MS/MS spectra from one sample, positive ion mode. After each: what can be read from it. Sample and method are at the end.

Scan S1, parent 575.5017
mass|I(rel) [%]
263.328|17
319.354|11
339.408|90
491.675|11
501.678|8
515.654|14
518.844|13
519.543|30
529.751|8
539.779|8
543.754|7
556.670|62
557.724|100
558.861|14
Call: Composition C37H67O4+; not identified further. This scan alone may not settle the call. Some main peaks are unassigned, so the spectrum may be mixed. tR 2929 s.

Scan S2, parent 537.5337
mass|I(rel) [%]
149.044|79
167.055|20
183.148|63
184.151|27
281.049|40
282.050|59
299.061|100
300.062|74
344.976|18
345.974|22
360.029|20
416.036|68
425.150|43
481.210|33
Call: Unassigned. tR 2928 s.

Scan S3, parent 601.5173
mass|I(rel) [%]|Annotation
93.070|15|C7H9+
95.085|65|C7H11+
97.101|26|C7H13+
107.085|12|C8H11+
109.101|35|C8H13+
121.101|27|C9H13+
123.117|19|C9H15+
135.116|27|C10H15+
149.132|15|C11H17+
163.147|11|C12H19+
265.252|17|C18H33O+
296.330|17|
339.288|12|C21H39O3+
601.518|100|precursor
Call: Ion C39H69O4+, likely [M+H-H2O]+ of C39H70O5; structure open. tR 2910 s.

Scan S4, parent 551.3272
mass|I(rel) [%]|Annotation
140.143|5|
383.140|27|C22H24O4P+
439.203|100|C26H32O4P+
495.266|16|C30H40O4P+
Call: [M+H]+ of C34H47O4P; a weak lead is bis(2,4-ditert-butylphenyl) phenyl phosphate, CC(C)(C)c1ccc(OP(=O)(Oc2ccccc2)Oc2ccc(C(C)(C)C)cc2C(C)(C)C)c(C(C)(C)C)c1 or something close to it. Likely class: Organic phosphoric acids and derivatives. tR 2908 s.
Ranked candidates for C34H47O4P [M+H]+: bis(2,4-ditert-butylphenyl) phenyl phosphate, CC(C)(C)c1ccc(OP(=O)(Oc2ccccc2)Oc2ccc(C(C)(C)C)cc2C(C)(C)C)c(C(C)(C)C)c1: 0.33; not listed: 0.67

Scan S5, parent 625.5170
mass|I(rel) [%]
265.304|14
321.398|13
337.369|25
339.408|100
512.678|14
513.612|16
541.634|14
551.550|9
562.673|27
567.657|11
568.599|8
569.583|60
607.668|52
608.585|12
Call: Composition C41H69O4+; not identified further. This scan alone may not settle the call. Some main peaks are unassigned, so the spectrum may be mixed. tR 2902 s.

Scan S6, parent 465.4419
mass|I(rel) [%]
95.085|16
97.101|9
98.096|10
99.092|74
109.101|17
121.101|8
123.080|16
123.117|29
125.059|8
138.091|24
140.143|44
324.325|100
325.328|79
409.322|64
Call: By mass alone: 140.143 C9H18N+, 123.117 C9H15+, 121.101 C9H13+, 109.101 C8H13+, 99.092 C5H11N2+, 98.096 C6H12N+, 97.101 C7H13+, 95.085 C7H11+. tR 2940 s.

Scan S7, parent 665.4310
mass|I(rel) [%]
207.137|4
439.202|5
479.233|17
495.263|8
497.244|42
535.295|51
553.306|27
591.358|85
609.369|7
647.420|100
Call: Precursor loses H2O to 647.420. Ranked ion formulas (unconfirmed): C43H57N2O4+, score 0.19. tR 2898 s.

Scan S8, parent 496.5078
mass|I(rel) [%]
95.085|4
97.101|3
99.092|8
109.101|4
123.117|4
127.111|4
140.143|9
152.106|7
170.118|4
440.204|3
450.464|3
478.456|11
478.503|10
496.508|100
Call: Tentative composition C32H66NO2+. This scan alone may not settle the call. tR 2923 s.

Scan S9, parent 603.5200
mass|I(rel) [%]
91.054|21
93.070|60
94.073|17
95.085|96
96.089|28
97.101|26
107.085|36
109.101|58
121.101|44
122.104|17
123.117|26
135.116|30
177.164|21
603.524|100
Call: By mass alone: 135.116 C10H15+, 123.117 C9H15+, 121.101 C9H13+, 109.101 C8H13+, 107.085 C8H11+, 97.101 C7H13+, 95.085 C7H11+, 93.070 C7H9+, 91.054 C7H7+. Often a marker: 91.054 (benzyl or tropylium); isomers are possible. Ranked ion formulas (unconfirmed): C35H71O7+, score 0.12. tR 2945 s.

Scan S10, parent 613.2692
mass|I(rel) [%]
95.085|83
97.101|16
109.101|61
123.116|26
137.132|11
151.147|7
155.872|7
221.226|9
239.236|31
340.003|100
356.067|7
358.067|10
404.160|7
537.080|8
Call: By mass alone: 151.147 C11H19+, 137.132 C10H17+, 123.116 C9H15+, 109.101 C8H13+, 97.101 C7H13+, 95.085 C7H11+. tR 2942 s.

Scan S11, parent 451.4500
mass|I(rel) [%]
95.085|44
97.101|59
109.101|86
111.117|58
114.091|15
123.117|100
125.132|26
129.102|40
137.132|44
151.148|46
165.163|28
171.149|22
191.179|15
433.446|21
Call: By mass alone: 165.163 C12H21+, 151.148 C11H19+, 137.132 C10H17+, 125.132 C9H17+, 123.117 C9H15+, 111.117 C8H15+, 109.101 C8H13+, 97.101 C7H13+, 95.085 C7H11+. tR 2904 s.

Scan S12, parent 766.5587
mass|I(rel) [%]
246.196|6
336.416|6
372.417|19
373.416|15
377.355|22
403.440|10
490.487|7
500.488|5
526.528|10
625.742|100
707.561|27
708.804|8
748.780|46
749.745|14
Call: Tentative composition C40H81NO10P+. Some main peaks are unassigned, so the spectrum may be mixed. tR 2907 s.

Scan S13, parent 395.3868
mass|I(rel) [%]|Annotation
95.085|73|C7H11+
97.101|62|C7H13+
107.085|30|C8H11+
109.101|100|C8H13+
111.117|40|C8H15+
121.101|35|C9H13+
123.117|68|C9H15+
125.096|36|C8H13O+
135.116|21|C10H15+
137.132|30|C10H17+
149.132|31|C11H17+
296.330|19|
352.392|48|
353.395|19|
Call: Ion C26H51O2+, likely [M+H]+ of C26H50O2; structure open. tR 2904 s.

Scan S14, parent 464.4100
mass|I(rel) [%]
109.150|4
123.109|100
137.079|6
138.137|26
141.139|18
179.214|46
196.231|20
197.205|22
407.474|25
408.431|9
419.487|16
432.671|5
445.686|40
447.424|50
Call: Composition C29H54NO3+; not identified further. This scan alone may not settle the call. Some main peaks are unassigned, so the spectrum may be mixed. tR 2948 s.

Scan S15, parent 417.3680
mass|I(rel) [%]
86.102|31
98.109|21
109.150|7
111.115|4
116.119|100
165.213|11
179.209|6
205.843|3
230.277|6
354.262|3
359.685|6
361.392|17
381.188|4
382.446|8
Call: Tentative composition C26H50NaO2+. This ion alone may not settle the call. tR 2923 s.

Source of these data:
Organism: Homo sapiens
Acquired on: LTQ Orbitrap Velos
Study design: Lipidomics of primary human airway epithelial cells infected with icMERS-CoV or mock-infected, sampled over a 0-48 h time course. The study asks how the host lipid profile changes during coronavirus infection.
Sample: method: lipidomics LC-MS/MS positive mode, HSS T3 column, LTQ Orbitrap Velos; time: 24 h; material: primary human airway epithelial cells; treatment: icMERS-CoV infection
Dataset: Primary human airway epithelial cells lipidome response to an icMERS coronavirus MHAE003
